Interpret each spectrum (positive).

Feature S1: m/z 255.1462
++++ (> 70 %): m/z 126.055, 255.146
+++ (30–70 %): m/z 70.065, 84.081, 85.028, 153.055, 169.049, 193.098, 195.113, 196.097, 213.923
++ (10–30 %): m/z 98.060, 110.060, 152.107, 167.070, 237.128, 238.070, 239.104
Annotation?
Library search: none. No confident formula. By mass alone: 84.081 C5H10N+, 70.065 C4H8N+. Possible markers: 84.081 (lysine or pipecolate immonium), 70.065 (proline immonium). Elutes at 27 s.

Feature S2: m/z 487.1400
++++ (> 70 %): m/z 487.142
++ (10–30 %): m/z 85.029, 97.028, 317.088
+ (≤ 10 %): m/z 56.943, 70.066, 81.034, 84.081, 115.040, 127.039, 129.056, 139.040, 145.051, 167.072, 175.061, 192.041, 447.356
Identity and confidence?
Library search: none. No confident formula. By mass alone: 85.029 C4H5O2+, 84.081 C5H10N+, 70.066 C4H8N+. Possible markers: 84.081 (lysine or pipecolate immonium), 70.066 (proline immonium). Elutes at 31 s.

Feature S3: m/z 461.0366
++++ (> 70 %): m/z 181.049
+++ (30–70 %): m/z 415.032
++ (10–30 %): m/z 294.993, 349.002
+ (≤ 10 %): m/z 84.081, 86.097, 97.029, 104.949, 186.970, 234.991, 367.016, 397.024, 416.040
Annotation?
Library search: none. Ranked ion formulas (unconfirmed): C12H19N2O13P2+, score 0.13. Mass differences fit CH2O2 to 415.032. By mass alone: 86.097 C5H12N+, 84.081 C5H10N+. Elutes at 44 s.

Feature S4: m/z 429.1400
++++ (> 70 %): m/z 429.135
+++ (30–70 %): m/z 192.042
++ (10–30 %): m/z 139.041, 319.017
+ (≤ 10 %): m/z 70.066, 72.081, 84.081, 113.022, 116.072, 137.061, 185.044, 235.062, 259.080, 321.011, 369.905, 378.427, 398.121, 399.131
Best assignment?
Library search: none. No confident formula. Mass differences fit CH2O to 399.131. By mass alone: 116.072 C5H10NO2+, 84.081 C5H10N+, 72.081 C4H10N+, 70.066 C4H8N+. Possible markers: 84.081 (lysine or pipecolate immonium). Elutes at 65 s.

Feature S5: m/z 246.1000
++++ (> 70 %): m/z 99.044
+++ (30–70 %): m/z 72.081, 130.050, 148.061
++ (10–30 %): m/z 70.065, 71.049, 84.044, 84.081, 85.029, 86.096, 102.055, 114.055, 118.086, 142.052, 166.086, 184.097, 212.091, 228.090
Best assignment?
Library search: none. No confident formula. Mass differences fit H2O to 228.090. By mass alone: 118.086 C5H12NO2+, 114.055 C5H8NO2+, 102.055 C4H8NO2+, 86.096 C5H12N+, 85.029 C4H5O2+, 84.081 C5H10N+, 84.044 C4H6NO+, 72.081 C4H10N+, 70.065 C4H8N+. Possible markers: 84.044 (glutamate or glutamine fragment). Elutes at 28 s.

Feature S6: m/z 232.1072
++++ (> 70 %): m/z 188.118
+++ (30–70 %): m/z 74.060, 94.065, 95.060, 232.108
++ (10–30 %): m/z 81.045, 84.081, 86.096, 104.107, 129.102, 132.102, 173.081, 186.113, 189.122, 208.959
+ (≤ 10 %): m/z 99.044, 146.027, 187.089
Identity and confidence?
Ion formula probably C12H14N3O2+. This spectrum alone may not be enough to confirm it. Elutes at 30 s.
Fragment ions: 74.060 C3H8NO+ | 81.045 C4H5N2+ | 84.081 C5H10N+ | 94.065 C6H8N+ | 95.060 C5H7N2+ | 99.044 C5H7O2+ | 188.118 C11H14N3+ (loss of CO2) | 232.108 C12H14N3O2+ precursor

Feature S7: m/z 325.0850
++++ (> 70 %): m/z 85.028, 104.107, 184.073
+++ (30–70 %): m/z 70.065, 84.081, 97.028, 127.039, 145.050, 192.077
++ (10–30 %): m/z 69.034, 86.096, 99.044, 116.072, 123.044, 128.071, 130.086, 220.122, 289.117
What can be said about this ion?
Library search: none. Ranked ion formulas (unconfirmed): C14H17N2O5S+, score 0.46. By mass alone: 116.072 C5H10NO2+, 104.107 C5H14NO+, 86.096 C5H12N+, 85.028 C4H5O2+, 84.081 C5H10N+, 70.065 C4H8N+. Possible markers: 104.107 (choline), 84.081 (lysine or pipecolate immonium), 70.065 (proline immonium). Elutes at 25 s.

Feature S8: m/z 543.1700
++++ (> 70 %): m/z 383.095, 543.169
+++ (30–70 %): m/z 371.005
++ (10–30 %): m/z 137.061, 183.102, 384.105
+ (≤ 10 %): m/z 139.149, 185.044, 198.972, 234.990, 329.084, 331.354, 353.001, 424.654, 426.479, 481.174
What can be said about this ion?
C22H32NaO14+; most likely C22H32O14 as [M+Na]+. No structure assigned. This ion alone may not settle the call. Elutes at 46 s.
Fragment ions: 139.149 C10H19+ | 183.102 C10H15O3+ | 185.044 C8H9O5+ | 198.972 C3H3O10+ | 353.001 C10H9O14+ | 543.169 C22H32NaO14+ precursor

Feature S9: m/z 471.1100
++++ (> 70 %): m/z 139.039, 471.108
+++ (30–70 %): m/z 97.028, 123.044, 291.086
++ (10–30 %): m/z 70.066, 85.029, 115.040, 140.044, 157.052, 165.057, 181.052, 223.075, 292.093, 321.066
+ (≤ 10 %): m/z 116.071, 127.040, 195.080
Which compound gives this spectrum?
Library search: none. No confident formula. By mass alone: 116.071 C5H10NO2+, 85.029 C4H5O2+, 70.066 C4H8N+. Elutes at 40 s.

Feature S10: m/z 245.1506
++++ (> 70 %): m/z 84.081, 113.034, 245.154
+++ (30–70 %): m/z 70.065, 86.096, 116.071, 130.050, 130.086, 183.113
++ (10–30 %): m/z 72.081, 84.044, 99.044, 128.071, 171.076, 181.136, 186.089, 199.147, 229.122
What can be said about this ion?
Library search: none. Ranked ion formulas (unconfirmed): C11H21N2O4+, score 0.49. Mass differences fit CH2O2 + H2O to 181.136. By mass alone: 130.050 C5H8NO3+, 116.071 C5H10NO2+, 86.096 C5H12N+, 84.081 C5H10N+, 84.044 C4H6NO+, 72.081 C4H10N+, 70.065 C4H8N+. Possible markers: 86.096 (leucine or isoleucine immonium), 84.081 (lysine or pipecolate immonium), 84.044 (glutamate or glutamine fragment). Elutes at 20 s.

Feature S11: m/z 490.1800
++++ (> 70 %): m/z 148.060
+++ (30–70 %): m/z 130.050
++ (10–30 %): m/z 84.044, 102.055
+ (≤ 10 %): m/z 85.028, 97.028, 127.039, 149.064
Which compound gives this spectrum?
Probably not a sample metabolite as such: magnesium adduct ion, MgC17H30N4O11+. Elutes at 19 s.

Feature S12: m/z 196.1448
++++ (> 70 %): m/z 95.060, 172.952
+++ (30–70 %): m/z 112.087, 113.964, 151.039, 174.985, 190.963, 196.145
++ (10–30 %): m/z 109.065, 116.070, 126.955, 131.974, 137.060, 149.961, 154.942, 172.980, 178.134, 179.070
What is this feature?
Ion formula probably C10H18N3O+. This spectrum alone may not be enough to confirm it. Much of the strong signal is not assigned to this ion. Elutes at 37 s.

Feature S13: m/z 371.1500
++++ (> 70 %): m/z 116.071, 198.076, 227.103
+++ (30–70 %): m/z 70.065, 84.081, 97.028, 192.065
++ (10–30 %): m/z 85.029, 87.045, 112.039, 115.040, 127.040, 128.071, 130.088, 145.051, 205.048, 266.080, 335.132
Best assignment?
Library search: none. No confident formula. By mass alone: 116.071 C5H10NO2+, 112.039 C5H6NO2+, 87.045 C4H7O2+, 85.029 C4H5O2+, 84.081 C5H10N+, 70.065 C4H8N+. Possible markers: 84.081 (lysine or pipecolate immonium), 70.065 (proline immonium). Elutes at 30 s.

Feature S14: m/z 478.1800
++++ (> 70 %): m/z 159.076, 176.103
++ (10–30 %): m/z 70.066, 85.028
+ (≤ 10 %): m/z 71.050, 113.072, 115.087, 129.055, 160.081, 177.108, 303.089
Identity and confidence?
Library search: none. Ranked ion formulas (unconfirmed): C26H28N3O4S+, score 0.12. By mass alone: 113.072 C5H9N2O+, 85.028 C4H5O2+, 70.066 C4H8N+. Elutes at 54 s.

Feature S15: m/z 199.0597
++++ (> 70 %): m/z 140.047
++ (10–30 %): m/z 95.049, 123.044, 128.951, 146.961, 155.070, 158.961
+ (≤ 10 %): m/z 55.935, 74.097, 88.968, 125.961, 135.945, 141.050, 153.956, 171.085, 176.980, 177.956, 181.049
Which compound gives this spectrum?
[M+H]+ of C9H10O5; a weak lead is Syringic acid, COc1cc(C(=O)O)cc(OC)c1O or something close to it. Elutes at 49 s.
Structure candidates for C9H10O5 [M+H]+, most likely first: 0.42 Syringic acid, COc1cc(C(=O)O)cc(OC)c1O | 0.18 3-Hydroxy-4,5-dimethoxybenzoic acid, COc1cc(C(=O)O)cc(O)c1OC | 0.40 other
Fragment ions: 95.049 C6H7O+ | 123.044 C7H7O2+ (loss of C2H4O3) | 155.070 C8H11O3+ (loss of CO2) | 181.049 C9H9O4+ (loss of H2O)

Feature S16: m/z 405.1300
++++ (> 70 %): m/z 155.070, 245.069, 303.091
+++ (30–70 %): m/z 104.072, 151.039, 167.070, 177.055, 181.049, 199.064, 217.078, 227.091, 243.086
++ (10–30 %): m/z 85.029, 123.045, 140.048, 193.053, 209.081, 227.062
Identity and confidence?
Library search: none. No confident formula. By mass alone: 104.072 C4H10NO2+, 85.029 C4H5O2+. Elutes at 48 s.

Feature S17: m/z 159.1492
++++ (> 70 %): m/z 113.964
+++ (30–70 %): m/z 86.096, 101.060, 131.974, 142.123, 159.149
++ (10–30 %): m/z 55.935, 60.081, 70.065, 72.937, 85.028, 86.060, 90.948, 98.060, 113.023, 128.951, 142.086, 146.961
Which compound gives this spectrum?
Likely C3:0 Cadaverine, CCC(=O)NCCCCCN (C8H18N2O, [M+H]+). Much of the strong signal is not assigned to this ion. Elutes at 22 s.

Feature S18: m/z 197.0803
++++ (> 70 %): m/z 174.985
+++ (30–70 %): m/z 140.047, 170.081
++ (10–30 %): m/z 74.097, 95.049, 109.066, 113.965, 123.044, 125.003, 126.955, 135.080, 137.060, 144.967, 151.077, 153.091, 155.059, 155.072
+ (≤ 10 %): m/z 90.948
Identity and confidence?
Ion formula C10H13O4+; adduct and structure open. Much of the strong signal is not assigned to this ion. Elutes at 55 s.

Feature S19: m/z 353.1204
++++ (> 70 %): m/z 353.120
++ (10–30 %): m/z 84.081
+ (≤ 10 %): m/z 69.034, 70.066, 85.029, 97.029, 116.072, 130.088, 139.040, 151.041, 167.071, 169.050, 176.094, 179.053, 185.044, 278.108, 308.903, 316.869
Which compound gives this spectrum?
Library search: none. No confident formula. By mass alone: 116.072 C5H10NO2+, 85.029 C4H5O2+, 84.081 C5H10N+, 70.066 C4H8N+. Possible markers: 84.081 (lysine or pipecolate immonium), 70.066 (proline immonium). Elutes at 42 s.

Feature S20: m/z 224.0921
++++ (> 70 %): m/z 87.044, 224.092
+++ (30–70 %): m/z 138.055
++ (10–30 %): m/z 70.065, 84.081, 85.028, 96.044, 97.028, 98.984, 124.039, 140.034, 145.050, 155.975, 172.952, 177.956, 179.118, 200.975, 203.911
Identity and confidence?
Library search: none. Ranked ion formulas (unconfirmed): C11H14NO4+, score 0.50. The first would be C11H13NO4 as [M+H]+. Under C11H14NO4+: fragment formulas: 145.050 C6H9O4+, 140.034 C6H6NO3+, 138.055 C7H8NO2+, 124.039 C6H6NO2+, 97.028 C5H5O2+, 96.044 C5H6NO+, 87.044 C4H7O2+, 85.028 C4H5O2+, 84.081 C5H10N+, 70.065 C4H8N+. Elutes at 22 s.

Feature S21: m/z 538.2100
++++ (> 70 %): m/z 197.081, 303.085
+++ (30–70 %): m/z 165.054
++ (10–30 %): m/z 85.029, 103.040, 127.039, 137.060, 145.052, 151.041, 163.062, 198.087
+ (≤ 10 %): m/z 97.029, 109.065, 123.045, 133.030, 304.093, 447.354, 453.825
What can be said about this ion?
Ion formula probably C22H36NO14+. A better scan would help confirm this. Elutes at 51 s.
Fragment ions: 85.029 C4H5O2+ | 97.029 C5H5O2+ | 103.040 C4H7O3+ | 109.065 C7H9O+ | 123.045 C7H7O2+ | 127.039 C6H7O3+ | 133.030 C8H5O2+ | 137.060 C8H9O2+ | 163.062 C6H11O5+ | 165.054 C9H9O3+ | 197.081 C10H13O4+

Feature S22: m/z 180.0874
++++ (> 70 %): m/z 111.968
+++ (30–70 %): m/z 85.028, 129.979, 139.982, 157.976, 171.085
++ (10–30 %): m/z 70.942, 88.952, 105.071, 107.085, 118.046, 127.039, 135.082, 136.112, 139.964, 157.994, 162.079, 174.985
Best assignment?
Ion formula probably C6H14NO5+. This spectrum alone may not be enough to confirm it. Much of the strong signal is not assigned to this ion. Elutes at 47 s.

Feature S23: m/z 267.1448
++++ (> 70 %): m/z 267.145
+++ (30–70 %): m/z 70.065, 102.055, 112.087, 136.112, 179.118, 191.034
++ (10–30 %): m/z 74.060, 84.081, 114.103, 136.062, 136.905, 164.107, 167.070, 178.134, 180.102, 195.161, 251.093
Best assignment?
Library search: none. Ranked ion formulas (unconfirmed): C12H19N4O3+, score 0.79. The first would be C12H18N4O3 as [M+H]+. Under C12H19N4O3+: peaks explained: 195.161 C10H19N4+, 180.102 C10H14NO2+, 179.118 C10H15N2O+, 178.134 C10H16N3+, 167.070 C9H11O3+, 164.107 C10H14NO+, 136.112 C9H14N+, 114.103 C5H12N3+, 112.087 C5H10N3+, 102.055 C4H8NO2+, 84.081 C5H10N+, 74.060 C3H8NO+, 70.065 C4H8N+. Elutes at 39 s.

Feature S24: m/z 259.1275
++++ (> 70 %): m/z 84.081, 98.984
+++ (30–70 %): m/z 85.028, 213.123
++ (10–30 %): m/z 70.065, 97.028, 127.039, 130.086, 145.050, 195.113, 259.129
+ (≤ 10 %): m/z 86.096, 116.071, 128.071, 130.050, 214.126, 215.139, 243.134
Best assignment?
C11H19N2O5+; most likely C11H18N2O5 as [M+H]+. No structure assigned. Class: Carboxylic acids and derivatives. Elutes at 20 s.
Fragment ions: 70.065 C4H8N+ | 84.081 C5H10N+ | 85.028 C4H5O2+ | 86.096 C5H12N+ | 97.028 C5H5O2+ | 116.071 C5H10NO2+ | 127.039 C6H7O3+ | 128.071 C6H10NO2+ | 130.050 C5H8NO3+ | 130.086 C6H12NO2+ | 145.050 C6H9O4+ | 195.113 C10H15N2O2+ (loss of CH2O2 + H2O) | 213.123 C10H17N2O3+ (loss of CH2O2) | 215.139 C10H19N2O3+ (loss of CO2) | 259.129 C11H19N2O5+ precursor

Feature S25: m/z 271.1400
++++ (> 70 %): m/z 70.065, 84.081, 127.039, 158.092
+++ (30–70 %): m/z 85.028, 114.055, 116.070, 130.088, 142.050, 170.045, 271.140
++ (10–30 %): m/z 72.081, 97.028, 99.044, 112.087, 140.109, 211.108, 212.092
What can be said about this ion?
Ion formula probably C11H19N4O4+. Elutes at 24 s.
Fragment ions: 70.065 C4H8N+ | 72.081 C4H10N+ | 84.081 C5H10N+ | 85.028 C4H5O2+ | 97.028 C5H5O2+ | 99.044 C5H7O2+ | 112.087 C5H10N3+ | 114.055 C5H8NO2+ | 116.070 C5H10NO2+ | 127.039 C6H7O3+ | 142.050 C6H8NO3+ | 158.092 C6H12N3O2+ | 170.045 C7H8NO4+ | 211.108 C10H15N2O3+ (loss of CH4N2O) | 212.092 C10H14NO4+ (loss of CH5N3) | 271.140 C11H19N4O4+ precursor

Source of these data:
Species: Homo sapiens
MS platform: Q Exactive
Preparation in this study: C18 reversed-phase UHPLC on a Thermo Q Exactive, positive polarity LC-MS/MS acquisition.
Sample: material: feces; method: C18 RP-UHPLC, positive mode, Q Exactive
Project: ONR HumanStudy
